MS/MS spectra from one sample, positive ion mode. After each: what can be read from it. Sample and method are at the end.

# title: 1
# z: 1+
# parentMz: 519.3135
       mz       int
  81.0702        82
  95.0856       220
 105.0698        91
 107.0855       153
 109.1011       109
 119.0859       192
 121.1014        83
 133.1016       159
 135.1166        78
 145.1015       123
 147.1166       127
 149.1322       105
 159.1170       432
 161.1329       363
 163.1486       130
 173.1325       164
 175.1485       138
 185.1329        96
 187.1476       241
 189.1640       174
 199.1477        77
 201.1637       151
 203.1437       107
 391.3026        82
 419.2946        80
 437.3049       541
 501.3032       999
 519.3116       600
Neutral losses: H2O to 501.3032. Candidate ion formulas, none certain: C30H47O5S+ (score 0.89, explains 100%). Under C30H47O5S+: assigned ions: 501.3032 C30H45O4S+, 437.3049 C29H41O3+, 419.2946 C29H39O2+, 391.3026 C25H43OS+, 203.1437 C14H19O+, 201.1637 C15H21+, 199.1477 C15H19+, 189.1640 C14H21+, 187.1476 C14H19+, 185.1329 C14H17+, 175.1485 C13H19+, 173.1325 C13H17+, 163.1486 C12H19+, 161.1329 C12H17+, 159.1170 C12H15+, 149.1322 C11H17+, 147.1166 C11H15+, 145.1015 C11H13+, 135.1166 C10H15+, 133.1016 C10H13+, 121.1014 C9H13+, 119.0859 C9H11+, 109.1011 C8H13+, 107.0855 C8H11+, 105.0698 C8H9+, 95.0856 C7H11+, 81.0702 C6H9+. RT 4.2 min.

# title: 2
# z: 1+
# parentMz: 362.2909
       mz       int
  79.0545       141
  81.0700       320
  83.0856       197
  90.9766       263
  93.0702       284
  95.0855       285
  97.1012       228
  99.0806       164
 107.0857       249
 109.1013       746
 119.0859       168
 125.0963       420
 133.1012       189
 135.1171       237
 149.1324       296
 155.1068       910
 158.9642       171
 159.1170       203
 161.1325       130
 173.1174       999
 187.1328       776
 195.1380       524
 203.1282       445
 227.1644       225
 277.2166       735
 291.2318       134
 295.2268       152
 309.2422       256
Likely formula C19H36O5 ([M+NH4]+, ion C19H40NO5+). Class: Fatty Acyls. RT 4.5 min.
Peaks:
  309.2422 C19H33O3+ (2 H2O + NH3 lost)
  295.2268 C18H31O3+ (CH9NO2 lost)
  291.2318 C19H31O2+ (H9NO3 lost)
  277.2166 C18H29O2+ (CH11NO3 lost)
  203.1282 C10H19O4+
  195.1380 C12H19O2+
  187.1328 C10H19O3+
  173.1174 C9H17O3+
  161.1325 C12H17+
  159.1170 C12H15+
  155.1068 C9H15O2+
  149.1324 C11H17+
  135.1171 C10H15+
  133.1012 C10H13+
  125.0963 C8H13O+
  119.0859 C9H11+
  109.1013 C8H13+
  107.0857 C8H11+
  99.0806 C6H11O+
  97.1012 C7H13+
  95.0855 C7H11+
  93.0702 C7H9+
  83.0856 C6H11+
  81.0700 C6H9+
  79.0545 C6H7+

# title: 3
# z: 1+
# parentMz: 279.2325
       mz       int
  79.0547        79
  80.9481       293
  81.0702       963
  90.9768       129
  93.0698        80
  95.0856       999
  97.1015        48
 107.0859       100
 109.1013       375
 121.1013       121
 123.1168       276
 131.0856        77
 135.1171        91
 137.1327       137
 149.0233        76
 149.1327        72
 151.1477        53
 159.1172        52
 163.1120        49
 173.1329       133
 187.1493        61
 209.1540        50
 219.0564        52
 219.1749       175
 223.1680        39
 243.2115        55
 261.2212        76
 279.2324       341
Likely the lipid FA 18:3 (C18H30O2, [M+H]+). RT 5.7 min.
Peaks:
  279.2324 C18H31O2+ (precursor)
  261.2212 C18H29O+ (H2O lost)
  243.2115 C18H27+ (2 H2O lost)
  219.1749 C15H23O+ (C3H8O lost)
  209.1540 C13H21O2+ (C5H10 lost)
  163.1120 C11H15O+
  151.1477 C11H19+
  149.1327 C11H17+
  137.1327 C10H17+
  135.1171 C10H15+
  131.0856 C10H11+
  123.1168 C9H15+
  121.1013 C9H13+
  109.1013 C8H13+
  107.0859 C8H11+
  97.1015 C7H13+
  95.0856 C7H11+
  93.0698 C7H9+
  81.0702 C6H9+
  79.0547 C6H7+

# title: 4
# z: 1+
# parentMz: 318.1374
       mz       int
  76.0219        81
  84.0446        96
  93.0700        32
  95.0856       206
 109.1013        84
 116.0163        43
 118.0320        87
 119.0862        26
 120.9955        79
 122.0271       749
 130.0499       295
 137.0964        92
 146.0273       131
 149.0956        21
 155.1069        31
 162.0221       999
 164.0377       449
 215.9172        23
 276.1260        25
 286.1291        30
Ion formula probably C14H24NO5S+. RT 3.4 min.
Peaks:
  164.0377 C5H10NO3S+
  162.0221 C5H8NO3S+
  146.0273 C5H8NO2S+
  137.0964 C9H13O+
  130.0499 C5H8NO3+
  122.0271 C3H8NO2S+
  120.9955 C3H5O3S+
  118.0320 C4H8NOS+
  116.0163 C4H6NOS+
  109.1013 C8H13+
  95.0856 C7H11+
  84.0446 C4H6NO+
  76.0219 C2H6NS+

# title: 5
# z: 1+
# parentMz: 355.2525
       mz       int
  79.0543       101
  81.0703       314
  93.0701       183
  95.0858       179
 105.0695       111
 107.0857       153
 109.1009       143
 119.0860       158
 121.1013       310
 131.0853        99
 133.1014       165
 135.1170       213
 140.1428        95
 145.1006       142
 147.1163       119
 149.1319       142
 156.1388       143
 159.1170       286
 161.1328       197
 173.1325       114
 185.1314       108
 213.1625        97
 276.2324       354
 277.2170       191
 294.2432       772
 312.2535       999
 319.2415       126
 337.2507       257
Low-mass fragments fit 161.1328 C12H17+, 156.1388 C9H18NO+, 135.1170 C10H15+, 133.1014 C10H13+, 131.0853 C10H11+, 121.1013 C9H13+, 119.0860 C9H11+, 109.1009 C8H13+, 107.0857 C8H11+, 105.0695 C8H9+, 95.0858 C7H11+, 93.0701 C7H9+, 81.0703 C6H9+, 79.0543 C6H7+. RT 3.8 min.

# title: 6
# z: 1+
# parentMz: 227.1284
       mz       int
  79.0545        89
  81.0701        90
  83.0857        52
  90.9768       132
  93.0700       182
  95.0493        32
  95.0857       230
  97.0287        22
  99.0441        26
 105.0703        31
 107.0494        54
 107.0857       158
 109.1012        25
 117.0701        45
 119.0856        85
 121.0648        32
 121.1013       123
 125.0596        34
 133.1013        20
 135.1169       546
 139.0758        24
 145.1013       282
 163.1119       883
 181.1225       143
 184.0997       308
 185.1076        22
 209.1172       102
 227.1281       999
Likely formula C12H18O4 ([M+H]+, ion C12H19O4+). RT 3.3 min.
Peaks:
  227.1281 C12H19O4+ (precursor)
  209.1172 C12H17O3+ (H2O lost)
  181.1225 C11H17O2+ (CH2O2 lost)
  163.1119 C11H15O+ (CH2O2 + H2O lost)
  145.1013 C11H13+ (CH6O4 lost)
  135.1169 C10H15+ (C2H4O4 lost)
  121.1013 C9H13+
  119.0856 C9H11+
  117.0701 C9H9+
  107.0857 C8H11+
  107.0494 C7H7O+
  95.0857 C7H11+
  93.0700 C7H9+
  83.0857 C6H11+
  81.0701 C6H9+
  79.0545 C6H7+

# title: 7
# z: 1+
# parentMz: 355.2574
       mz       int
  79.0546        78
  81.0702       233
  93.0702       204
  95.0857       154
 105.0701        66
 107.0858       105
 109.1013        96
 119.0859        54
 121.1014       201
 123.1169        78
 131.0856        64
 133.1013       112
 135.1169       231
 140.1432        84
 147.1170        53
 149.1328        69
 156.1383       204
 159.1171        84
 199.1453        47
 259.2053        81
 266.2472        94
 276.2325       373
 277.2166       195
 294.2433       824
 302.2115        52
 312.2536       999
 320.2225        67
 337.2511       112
Low-mass fragments fit 156.1383 C9H18NO+, 149.1328 C11H17+, 147.1170 C11H15+, 140.1432 C9H18N+, 135.1169 C10H15+, 133.1013 C10H13+, 131.0856 C10H11+, 123.1169 C9H15+, 121.1014 C9H13+, 119.0859 C9H11+, 109.1013 C8H13+, 107.0858 C8H11+, 105.0701 C8H9+, 95.0857 C7H11+, 93.0702 C7H9+, 81.0702 C6H9+, 79.0546 C6H7+. RT 3.8 min.

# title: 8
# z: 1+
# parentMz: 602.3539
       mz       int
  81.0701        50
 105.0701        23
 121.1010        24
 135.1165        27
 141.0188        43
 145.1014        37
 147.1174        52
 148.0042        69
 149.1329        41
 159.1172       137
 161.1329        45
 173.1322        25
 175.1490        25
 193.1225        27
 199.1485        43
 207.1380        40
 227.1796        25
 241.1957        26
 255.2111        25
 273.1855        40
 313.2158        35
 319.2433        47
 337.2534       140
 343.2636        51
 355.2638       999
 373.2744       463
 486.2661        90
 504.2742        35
Ion formula C30H52NO11+; adduct and structure open. Much of the strong signal is not assigned to this ion. RT 3.2 min.

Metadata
Sample origin: Mus musculus
MS platform: Q Exactive
Preparation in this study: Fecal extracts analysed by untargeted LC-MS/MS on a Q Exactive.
Study design: Fecal metabolomics of mice on normal chow or high-fat diet, given a bile salt hydrolase (BSH) treatment, an inactive BSH control, or a vehicle. The design tests how BSH activity and diet change the fecal metabolome.
Run details: treatment: BSH active (BSH+); medium: normal chow diet; material: feces
Project: BSH diet mouse fecal QE
MassIVE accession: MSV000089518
